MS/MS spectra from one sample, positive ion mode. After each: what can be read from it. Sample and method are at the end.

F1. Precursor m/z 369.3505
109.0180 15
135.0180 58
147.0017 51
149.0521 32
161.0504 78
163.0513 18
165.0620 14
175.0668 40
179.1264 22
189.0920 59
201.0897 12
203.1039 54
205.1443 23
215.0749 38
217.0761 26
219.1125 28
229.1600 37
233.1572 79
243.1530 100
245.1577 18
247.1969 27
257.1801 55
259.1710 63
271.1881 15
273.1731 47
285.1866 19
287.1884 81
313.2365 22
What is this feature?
The ion is C27H45+. This scan alone may not settle the call. Much of the strong signal is not assigned to this ion. Retention time: 1696 s.

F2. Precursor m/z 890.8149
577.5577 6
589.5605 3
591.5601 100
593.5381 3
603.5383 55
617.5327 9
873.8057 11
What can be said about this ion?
The ion is C56H108NO6+. This scan alone may not settle the call. Confidence 0.92. Retention time: 1697 s.
Fragment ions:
  577.5577 = C38H73O3+

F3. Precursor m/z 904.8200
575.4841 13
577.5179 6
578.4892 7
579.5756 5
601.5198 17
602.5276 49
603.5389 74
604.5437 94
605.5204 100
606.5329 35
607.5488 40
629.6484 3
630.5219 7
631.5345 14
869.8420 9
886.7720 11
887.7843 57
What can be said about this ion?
Best ion formula, uncertain: C57H108NO6+. The selected precursor is its M+2 isotope peak. Retention time: 1695 s.

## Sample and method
Organism or sample type: Homo sapiens
Acquired on: LTQ Velos ETD
Material: blood plasma
Method: LC-MS/MS lipidomics, positive mode
Clinical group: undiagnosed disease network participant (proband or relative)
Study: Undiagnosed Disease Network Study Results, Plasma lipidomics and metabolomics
